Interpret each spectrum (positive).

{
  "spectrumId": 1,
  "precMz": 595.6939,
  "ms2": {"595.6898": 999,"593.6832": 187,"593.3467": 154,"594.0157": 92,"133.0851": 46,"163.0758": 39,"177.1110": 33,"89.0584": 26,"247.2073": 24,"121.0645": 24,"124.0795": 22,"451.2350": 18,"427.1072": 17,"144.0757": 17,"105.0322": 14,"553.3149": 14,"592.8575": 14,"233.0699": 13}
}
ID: Fragments with one fitting formula: 89.0584 C4H9O2+. It comes off at 383 s.

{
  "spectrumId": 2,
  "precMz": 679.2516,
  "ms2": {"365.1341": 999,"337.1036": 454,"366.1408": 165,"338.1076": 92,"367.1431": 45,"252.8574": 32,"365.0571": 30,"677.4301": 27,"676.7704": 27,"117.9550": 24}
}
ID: Ranked ion formulas (unconfirmed): C40H39O10+ (81% of fragment height). It comes off at 644 s.

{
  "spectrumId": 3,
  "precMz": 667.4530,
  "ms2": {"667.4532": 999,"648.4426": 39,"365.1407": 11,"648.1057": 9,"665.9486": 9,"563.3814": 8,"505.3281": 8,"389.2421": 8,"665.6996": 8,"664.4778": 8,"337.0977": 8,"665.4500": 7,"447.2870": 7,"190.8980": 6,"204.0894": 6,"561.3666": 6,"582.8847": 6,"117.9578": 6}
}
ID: Ranked ion formulas (unconfirmed): C34H68O10P+ (61% of fragment height). It comes off at 660 s.

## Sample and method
Species: Homo sapiens
MS platform: maXis
Preparation in this study: Swabs extracted in 90% ethanol; samples injected in 50% MeOH with 1 uM sulfadimethoxine; C18 reversed-phase UHPLC on a Bruker maXis Impact, positive mode MS/MS.
Material: rectal swab
Treatment: before probiotic supplement
Clinical group: pregnant
Method: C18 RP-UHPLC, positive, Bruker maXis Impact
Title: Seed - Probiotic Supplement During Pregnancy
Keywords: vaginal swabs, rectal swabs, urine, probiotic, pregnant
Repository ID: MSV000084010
